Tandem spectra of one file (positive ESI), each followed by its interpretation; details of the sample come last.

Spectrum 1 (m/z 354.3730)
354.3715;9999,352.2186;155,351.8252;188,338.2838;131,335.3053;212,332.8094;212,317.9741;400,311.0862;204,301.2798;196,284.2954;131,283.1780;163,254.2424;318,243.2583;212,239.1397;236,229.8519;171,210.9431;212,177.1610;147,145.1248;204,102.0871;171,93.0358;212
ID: Best ion formula, uncertain: C23H48NO+. A better scan would help confirm this. It comes off at 9.2 min.

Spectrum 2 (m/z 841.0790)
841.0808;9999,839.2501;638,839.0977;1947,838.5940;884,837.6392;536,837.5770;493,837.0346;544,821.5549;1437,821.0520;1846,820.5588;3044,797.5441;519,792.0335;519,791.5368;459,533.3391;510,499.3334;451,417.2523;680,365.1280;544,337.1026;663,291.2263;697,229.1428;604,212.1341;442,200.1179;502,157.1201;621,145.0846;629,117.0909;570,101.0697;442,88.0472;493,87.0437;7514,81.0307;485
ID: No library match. No formula scored well. Fragments with one fitting formula: 117.0909 C6H13O2+, 87.0437 C4H7O2+. It comes off at 9.2 min.

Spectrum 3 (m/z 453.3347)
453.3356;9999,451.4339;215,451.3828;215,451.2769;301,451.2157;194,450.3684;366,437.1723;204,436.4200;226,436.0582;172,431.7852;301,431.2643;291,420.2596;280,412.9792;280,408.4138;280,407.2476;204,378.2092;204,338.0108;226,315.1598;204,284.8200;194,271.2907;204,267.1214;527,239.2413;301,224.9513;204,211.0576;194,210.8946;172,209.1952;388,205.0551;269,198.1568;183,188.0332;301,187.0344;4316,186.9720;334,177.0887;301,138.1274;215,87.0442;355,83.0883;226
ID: Best ion formula, uncertain: C30H45O3+. A better scan would help confirm this. It comes off at 9.2 min.

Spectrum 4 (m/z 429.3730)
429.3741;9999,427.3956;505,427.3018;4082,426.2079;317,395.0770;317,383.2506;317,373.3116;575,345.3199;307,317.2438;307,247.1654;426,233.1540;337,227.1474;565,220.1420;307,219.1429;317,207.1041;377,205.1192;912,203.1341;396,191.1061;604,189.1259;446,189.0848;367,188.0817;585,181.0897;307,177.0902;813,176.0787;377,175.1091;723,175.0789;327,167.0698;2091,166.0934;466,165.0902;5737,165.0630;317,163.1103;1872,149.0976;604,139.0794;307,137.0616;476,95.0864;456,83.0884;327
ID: Ion formula C29H49O2+; adduct and structure open. It comes off at 9.2 min.

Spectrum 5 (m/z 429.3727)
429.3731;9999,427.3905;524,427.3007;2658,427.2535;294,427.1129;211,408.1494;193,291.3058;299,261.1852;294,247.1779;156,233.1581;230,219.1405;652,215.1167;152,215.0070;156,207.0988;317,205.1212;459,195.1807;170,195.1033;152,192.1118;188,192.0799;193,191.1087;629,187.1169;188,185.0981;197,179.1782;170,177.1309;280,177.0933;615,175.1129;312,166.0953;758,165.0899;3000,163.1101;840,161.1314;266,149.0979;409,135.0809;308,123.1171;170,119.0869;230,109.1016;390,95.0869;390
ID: Ion formula C29H49O2+; adduct and structure open. It comes off at 9.2 min.

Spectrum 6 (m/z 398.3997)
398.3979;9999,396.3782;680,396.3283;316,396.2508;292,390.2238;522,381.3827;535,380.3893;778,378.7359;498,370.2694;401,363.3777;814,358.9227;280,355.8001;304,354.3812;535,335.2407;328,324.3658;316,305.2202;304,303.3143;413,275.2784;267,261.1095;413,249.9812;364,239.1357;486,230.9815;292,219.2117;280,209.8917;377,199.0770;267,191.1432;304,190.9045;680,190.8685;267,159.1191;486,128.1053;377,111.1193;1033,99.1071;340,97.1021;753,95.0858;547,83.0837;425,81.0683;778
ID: Best ion formula, uncertain: C25H52NO2+. It comes off at 9.2 min.

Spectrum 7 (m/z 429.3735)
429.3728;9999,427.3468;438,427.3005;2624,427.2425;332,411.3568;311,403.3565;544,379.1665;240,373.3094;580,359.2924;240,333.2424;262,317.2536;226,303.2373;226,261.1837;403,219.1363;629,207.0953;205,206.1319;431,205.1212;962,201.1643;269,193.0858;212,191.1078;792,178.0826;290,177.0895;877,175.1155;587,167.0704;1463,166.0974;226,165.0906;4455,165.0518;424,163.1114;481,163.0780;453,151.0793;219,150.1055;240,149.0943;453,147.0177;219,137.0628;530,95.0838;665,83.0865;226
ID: Ion formula C29H49O2+; adduct and structure open. It comes off at 9.2 min.

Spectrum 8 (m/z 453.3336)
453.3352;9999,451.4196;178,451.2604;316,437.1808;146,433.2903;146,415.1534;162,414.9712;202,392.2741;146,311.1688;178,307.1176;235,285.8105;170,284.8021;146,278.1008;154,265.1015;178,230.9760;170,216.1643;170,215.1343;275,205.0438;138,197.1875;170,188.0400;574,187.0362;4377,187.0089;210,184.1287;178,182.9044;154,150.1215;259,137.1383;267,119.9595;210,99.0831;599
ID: Best ion formula, uncertain: C30H45O3+. A better scan would help confirm this. It comes off at 9.2 min.

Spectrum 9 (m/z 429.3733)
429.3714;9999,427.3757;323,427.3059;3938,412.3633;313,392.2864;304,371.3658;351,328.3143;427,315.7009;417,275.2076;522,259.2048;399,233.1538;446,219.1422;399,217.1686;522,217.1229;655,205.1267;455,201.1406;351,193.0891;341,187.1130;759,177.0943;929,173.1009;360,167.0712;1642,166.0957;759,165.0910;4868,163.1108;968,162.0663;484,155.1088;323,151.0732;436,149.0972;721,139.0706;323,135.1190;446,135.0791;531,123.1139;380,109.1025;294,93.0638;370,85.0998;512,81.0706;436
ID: Ion formula C29H49O2+; adduct and structure open. It comes off at 9.2 min.

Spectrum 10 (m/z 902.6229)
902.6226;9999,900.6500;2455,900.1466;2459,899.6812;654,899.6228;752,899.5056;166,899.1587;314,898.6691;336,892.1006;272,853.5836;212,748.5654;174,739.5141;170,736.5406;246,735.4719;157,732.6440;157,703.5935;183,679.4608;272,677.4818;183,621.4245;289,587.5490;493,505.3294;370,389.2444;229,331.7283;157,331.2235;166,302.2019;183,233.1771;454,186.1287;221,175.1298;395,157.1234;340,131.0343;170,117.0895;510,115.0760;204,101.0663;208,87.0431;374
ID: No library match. No formula scored well. Fragments with one fitting formula: 115.0760 C6H11O2+, 87.0431 C4H7O2+. It comes off at 9.3 min.

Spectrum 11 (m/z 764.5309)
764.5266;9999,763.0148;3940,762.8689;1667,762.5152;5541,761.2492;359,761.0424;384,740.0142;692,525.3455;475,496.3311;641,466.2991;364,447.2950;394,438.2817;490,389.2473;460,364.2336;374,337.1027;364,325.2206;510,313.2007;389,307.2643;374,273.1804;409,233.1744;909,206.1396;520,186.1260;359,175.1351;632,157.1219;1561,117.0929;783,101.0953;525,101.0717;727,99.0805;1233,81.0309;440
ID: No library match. No formula scored well. Fragments with one fitting formula: 101.0717 C4H9N2O+, 99.0805 C6H11O+. It comes off at 9.3 min.

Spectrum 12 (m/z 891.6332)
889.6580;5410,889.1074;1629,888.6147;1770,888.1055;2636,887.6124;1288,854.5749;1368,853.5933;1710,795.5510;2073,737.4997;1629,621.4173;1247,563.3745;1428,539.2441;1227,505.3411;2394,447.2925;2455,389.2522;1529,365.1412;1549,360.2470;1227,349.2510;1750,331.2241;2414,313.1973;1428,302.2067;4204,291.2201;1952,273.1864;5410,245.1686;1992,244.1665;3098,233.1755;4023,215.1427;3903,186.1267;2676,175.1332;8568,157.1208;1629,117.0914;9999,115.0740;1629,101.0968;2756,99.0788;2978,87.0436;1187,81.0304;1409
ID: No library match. No formula scored well. Fragments with one fitting formula: 117.0914 C6H13O2+, 101.0968 C6H13O+, 87.0436 C4H7O2+. It comes off at 9.3 min.

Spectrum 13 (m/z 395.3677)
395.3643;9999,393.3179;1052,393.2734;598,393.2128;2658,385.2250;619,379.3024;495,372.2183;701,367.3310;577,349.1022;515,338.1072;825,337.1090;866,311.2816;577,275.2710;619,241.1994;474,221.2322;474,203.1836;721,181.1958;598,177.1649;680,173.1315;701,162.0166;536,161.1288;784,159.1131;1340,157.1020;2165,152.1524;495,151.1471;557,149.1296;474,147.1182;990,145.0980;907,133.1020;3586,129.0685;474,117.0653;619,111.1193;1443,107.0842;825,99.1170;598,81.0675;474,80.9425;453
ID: Ion formula C29H47+; adduct and structure open. A better scan would help confirm this. It comes off at 9.3 min.

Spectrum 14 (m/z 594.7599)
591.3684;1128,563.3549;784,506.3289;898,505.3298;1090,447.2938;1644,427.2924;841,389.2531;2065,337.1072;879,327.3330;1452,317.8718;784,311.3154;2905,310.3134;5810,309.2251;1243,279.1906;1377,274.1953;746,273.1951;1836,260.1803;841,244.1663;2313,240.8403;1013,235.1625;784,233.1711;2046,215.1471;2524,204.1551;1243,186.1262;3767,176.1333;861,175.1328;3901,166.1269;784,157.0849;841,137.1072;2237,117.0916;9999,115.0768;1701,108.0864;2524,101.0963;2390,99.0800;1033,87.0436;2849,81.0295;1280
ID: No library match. No formula scored well. Fragments with one fitting formula: 137.1072 C8H13N2+, 117.0916 C6H13O2+, 101.0963 C6H13O+, 87.0436 C4H7O2+. It comes off at 9.3 min.

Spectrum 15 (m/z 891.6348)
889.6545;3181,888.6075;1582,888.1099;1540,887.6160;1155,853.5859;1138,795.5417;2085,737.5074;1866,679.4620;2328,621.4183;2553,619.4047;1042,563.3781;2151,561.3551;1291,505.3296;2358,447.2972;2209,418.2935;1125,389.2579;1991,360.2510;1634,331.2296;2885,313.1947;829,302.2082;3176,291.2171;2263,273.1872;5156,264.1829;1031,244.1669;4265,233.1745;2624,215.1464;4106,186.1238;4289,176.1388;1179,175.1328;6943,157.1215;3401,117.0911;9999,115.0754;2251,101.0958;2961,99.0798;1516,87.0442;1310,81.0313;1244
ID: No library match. No formula scored well. Fragments with one fitting formula: 117.0911 C6H13O2+, 115.0754 C6H11O2+, 87.0442 C4H7O2+. It comes off at 9.3 min.

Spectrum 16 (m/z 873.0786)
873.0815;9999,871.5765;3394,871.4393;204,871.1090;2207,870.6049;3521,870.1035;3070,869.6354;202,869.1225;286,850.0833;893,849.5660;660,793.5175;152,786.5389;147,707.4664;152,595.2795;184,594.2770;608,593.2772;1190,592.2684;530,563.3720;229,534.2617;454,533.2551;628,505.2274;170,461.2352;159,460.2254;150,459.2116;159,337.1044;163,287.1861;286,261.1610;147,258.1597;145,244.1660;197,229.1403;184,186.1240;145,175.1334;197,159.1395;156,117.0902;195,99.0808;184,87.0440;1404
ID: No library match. No formula scored well. Fragments with one fitting formula: 99.0808 C6H11O+, 87.0440 C4H7O2+. It comes off at 9.3 min.

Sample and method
Organism or sample type: Homo sapiens
Instrument: maXis
Study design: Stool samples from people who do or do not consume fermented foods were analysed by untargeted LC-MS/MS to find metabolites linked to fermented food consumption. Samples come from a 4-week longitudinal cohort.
This injection: material: feces
Data set: Danone fermentation study
Keywords: fecal, fermentation, fermented foods
